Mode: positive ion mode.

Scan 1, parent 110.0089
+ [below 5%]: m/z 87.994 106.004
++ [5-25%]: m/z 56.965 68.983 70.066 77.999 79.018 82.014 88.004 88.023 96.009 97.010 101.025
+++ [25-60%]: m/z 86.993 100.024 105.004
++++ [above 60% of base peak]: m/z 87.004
Reads as magnesium adduct ion (MgC3H4NO2+). Confidence 0.94. Retention time: 171 s.

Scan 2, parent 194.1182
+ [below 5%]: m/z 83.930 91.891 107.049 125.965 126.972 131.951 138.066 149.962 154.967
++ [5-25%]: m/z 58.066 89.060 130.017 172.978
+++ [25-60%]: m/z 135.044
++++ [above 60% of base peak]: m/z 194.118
Best ion formula, uncertain: C11H16NO2+. Confidence 0.62. Retention time: 175 s.
Ranked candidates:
0.34 (3-carboxyphenyl)methyl-trimethylazanium, C[N+](C)(C)Cc1cccc(C(=O)O)c1 as [M]+
0.12 (4-carboxyphenyl)methyl-trimethylazanium, C[N+](C)(C)Cc1ccc(C(=O)O)cc1 as [M]+
0.05 1,3-Benzodioxolylbutanamine, CCC(N)Cc1ccc2c(c1)OCO2 as [M+H]+
0.49 not listed
Peak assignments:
58.066 = C3H8N+
107.049 = C7H7O+ (loss of C4H9NO)
135.044 = C8H7O2+ (loss of C3H9N)
194.118 = C11H16NO2+ (precursor)

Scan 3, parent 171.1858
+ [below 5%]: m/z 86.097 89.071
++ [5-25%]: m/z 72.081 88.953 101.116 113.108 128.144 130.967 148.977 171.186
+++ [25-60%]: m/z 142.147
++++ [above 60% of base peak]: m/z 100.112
C10H23N2+; most likely C10H22N2 as [M+H]+. No structure assigned. Confidence 0.88. Retention time: 176 s.
Ranked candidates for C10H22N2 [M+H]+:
0.17 N,N,N',N'-tetraethylethene-1,2-diamine, CCN(C=CN(CC)CC)CC
0.83 not listed
Peak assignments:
72.081 = C4H10N+ (loss of C6H13N)
86.097 = C5H12N+ (loss of C5H11N)
100.112 = C6H14N+ (loss of C4H9N)
113.108 = C6H13N2+ (loss of C4H10)
128.144 = C8H18N+ (loss of C2H5N)
171.186 = C10H23N2+ (precursor)

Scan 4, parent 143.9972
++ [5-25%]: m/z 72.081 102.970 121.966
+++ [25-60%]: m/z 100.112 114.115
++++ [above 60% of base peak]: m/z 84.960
Unassigned. Retention time: 177 s.

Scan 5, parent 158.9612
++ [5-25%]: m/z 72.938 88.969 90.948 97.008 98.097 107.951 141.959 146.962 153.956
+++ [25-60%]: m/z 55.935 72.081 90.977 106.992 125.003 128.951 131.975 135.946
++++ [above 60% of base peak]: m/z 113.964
Likely inorganic or metal-containing ion. Confidence 0.80. Retention time: 179 s.

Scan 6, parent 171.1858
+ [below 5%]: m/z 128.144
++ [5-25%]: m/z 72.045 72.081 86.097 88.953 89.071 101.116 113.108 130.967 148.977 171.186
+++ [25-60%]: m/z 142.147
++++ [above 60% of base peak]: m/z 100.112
C10H23N2+; most likely C10H22N2 as [M+H]+. No structure assigned. Confidence 0.89. Retention time: 187 s.
Ranked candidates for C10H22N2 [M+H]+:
0.17 N,N,N',N'-tetraethylethene-1,2-diamine, CCN(C=CN(CC)CC)CC
0.83 not listed
Peak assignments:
72.081 = C4H10N+ (loss of C6H13N)
86.097 = C5H12N+ (loss of C5H11N)
100.112 = C6H14N+ (loss of C4H9N)
113.108 = C6H13N2+ (loss of C4H10)
128.144 = C8H18N+ (loss of C2H5N)
171.186 = C10H23N2+ (precursor)

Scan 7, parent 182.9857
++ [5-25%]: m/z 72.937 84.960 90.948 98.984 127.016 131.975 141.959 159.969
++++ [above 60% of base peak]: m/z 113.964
Likely inorganic or metal-containing ion. Confidence 0.80. Retention time: 188 s.

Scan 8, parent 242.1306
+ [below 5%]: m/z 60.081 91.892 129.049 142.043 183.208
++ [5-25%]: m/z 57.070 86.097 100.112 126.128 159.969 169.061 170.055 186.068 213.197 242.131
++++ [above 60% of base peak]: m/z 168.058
[M+H]+ of C13H20ClNO, probably threo-Dihydrobupropion, CC(NC(C)(C)C)C(O)c1cccc(Cl)c1. Class: Benzene and substituted derivatives. Confidence 0.71. Retention time: 191 s.
Ranked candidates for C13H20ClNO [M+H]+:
0.71 threo-Dihydrobupropion, CC(NC(C)(C)C)C(O)c1cccc(Cl)c1
0.29 not listed
Peak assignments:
57.070 = C4H9+ (*C(C)(C)C)
60.081 = C3H10N+
86.097 = C5H12N+
100.112 = C6H14N+ (*C(C)NC(C)(C)C)
126.128 = C8H16N+
142.043 = C7H9ClN+
168.058 = C9H11ClN+ (loss of C4H10O)
186.068 = C9H13ClNO+ (*NC(C)C(O)c1cccc(Cl)c1)
242.131 = C13H21ClNO+ (precursor)

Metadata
Organism: Homo sapiens
Mass spectrometer: Q Exactive
Study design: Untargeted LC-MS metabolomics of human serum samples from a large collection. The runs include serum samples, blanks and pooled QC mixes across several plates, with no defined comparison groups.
Sample: material: serum
Dataset: U19 T1000 Serum Untargeted Metabolomics
